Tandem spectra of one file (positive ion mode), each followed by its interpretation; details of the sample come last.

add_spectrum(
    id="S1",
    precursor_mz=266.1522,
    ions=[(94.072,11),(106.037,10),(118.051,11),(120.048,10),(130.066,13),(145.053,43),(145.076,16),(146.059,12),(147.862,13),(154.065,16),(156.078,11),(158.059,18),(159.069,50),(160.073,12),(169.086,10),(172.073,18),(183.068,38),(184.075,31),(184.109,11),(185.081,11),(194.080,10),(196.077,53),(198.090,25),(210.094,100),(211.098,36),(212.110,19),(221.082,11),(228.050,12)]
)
Precursor loses C5H8 to 198.090. Eluted at 327 s.

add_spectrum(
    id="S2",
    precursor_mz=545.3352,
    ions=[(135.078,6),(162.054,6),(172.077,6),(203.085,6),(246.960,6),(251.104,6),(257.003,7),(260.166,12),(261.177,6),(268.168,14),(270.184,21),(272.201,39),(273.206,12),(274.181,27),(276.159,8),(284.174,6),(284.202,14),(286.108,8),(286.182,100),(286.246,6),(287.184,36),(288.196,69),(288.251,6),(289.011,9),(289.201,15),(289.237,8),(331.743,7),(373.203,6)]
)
Tentative formulas, best first: C27H50N2O7P+ (score 0.11, explains 94%). Eluted at 355 s.

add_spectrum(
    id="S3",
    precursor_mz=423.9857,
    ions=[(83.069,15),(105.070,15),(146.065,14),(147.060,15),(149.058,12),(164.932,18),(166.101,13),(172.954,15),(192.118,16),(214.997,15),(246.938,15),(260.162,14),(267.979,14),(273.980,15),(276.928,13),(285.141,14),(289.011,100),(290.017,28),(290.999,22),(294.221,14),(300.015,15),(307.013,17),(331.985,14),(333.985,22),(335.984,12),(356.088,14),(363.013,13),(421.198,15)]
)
Low-mass fragments fit 105.070 C8H9+. Eluted at 356 s.

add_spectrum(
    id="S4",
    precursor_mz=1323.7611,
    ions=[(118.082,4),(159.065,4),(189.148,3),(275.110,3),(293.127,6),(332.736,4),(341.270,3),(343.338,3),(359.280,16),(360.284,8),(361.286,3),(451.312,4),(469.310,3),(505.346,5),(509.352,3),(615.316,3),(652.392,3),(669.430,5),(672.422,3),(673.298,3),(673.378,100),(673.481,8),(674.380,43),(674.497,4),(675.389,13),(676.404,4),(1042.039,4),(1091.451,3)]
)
Tentative composition C64H116NaO26+. This ion alone may not settle the call. Some main peaks are unassigned, so the spectrum may be mixed. Eluted at 404 s.

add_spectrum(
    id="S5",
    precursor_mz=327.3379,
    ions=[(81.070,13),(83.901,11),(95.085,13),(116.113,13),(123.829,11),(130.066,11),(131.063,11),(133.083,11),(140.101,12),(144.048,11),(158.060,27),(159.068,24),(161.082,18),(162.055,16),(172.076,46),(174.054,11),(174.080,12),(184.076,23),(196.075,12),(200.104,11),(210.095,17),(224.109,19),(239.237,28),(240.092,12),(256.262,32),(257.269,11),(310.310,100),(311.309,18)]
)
Likely formula C20H42N2O ([M+H]+, ion C20H43N2O+). Eluted at 404 s.

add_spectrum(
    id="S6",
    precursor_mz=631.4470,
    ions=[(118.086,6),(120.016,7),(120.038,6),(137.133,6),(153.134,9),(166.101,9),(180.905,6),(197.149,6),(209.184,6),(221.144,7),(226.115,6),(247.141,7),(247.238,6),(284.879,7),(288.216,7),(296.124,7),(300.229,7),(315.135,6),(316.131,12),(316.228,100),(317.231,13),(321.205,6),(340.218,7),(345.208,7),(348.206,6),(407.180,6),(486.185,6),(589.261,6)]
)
Tentative composition C40H59N2O4+. Estimated probability 0.54. Eluted at 426 s.
Peak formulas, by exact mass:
  321.205 C19H29O4+
  316.228 C20H30NO2+
  316.131 C21H18NO2+
  315.135 C17H19N2O4+
  288.216 C15H30NO4+
  247.238 C13H31N2O2+
  137.133 C10H17+
  118.086 C5H12NO2+

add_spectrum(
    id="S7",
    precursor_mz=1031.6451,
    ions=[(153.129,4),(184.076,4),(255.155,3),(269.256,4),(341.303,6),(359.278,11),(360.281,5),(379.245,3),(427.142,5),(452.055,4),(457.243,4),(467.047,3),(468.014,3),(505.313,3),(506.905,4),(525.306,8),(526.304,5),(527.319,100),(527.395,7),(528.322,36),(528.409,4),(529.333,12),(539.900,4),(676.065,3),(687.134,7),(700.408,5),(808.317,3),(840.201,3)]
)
Tentative composition C52H96NaO18+. This ion alone may not settle the call. Some main peaks are unassigned, so the spectrum may be mixed. Eluted at 433 s.

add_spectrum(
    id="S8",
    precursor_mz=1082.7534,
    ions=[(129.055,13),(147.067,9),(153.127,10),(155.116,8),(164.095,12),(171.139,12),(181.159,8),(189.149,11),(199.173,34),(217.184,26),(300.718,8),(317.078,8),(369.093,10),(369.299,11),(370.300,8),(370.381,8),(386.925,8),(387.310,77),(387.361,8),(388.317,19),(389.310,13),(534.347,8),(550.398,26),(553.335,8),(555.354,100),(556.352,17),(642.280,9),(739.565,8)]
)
Ion formula C56H108NO18+; adduct and structure open. Class: Fatty Acyls. This ion alone may not settle the call. Estimated probability 0.91. Eluted at 495 s.
Peak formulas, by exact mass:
  739.565 C43H79O9+
  387.361 C27H47O+
  387.310 C22H43O5+
  369.299 C22H41O4+
  317.078 C20H13O4+
  217.184 C15H23N+•
  189.149 C10H21O3+
  181.159 C12H21O+
  171.139 C10H19O2+
  153.127 C10H17O+
  129.055 C6H9O3+

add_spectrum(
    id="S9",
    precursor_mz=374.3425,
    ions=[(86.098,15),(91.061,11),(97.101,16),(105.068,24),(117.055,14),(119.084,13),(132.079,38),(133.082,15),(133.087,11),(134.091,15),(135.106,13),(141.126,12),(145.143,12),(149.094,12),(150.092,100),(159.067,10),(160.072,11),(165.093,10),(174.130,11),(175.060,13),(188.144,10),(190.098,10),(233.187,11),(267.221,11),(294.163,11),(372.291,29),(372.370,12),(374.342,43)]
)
Tentative composition C25H44NO+. Some main peaks are unassigned, so the spectrum may be mixed. Eluted at 611 s.

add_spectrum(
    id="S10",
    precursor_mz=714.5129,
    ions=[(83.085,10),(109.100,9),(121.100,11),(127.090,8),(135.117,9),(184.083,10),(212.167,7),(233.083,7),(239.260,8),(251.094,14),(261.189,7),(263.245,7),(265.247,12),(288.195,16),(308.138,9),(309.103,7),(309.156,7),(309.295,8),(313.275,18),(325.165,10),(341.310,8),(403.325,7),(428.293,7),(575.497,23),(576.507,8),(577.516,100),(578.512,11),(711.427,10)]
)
Low-mass fragments fit 135.117 C10H15+, 83.085 C6H11+. Eluted at 621 s.

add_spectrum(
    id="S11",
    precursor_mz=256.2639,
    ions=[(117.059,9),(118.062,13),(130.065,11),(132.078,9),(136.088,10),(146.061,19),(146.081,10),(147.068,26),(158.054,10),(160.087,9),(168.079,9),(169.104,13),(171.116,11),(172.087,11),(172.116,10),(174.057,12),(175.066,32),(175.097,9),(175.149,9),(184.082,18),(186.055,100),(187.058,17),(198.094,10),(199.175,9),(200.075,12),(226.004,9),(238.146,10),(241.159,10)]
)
No confident match or formula. Eluted at 734 s.

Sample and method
Organism or sample type: Pseudomonas aeruginosa
MS platform: maXis
Study design: Pseudomonas aeruginosa strains were grown as cultures with or without bicarbonate, and the agar medium was sampled at positions through its depth and width (3D sectioning) for metabolomics. The design compares several strains (PAO1, PA14, and two cystic fibrosis isolates) with and without bicarbonate, along with medium controls.
Strain: PACF09
Treatment: no bicarbonate (control)
Study: Bicarbonate and Pseudomonas 3D
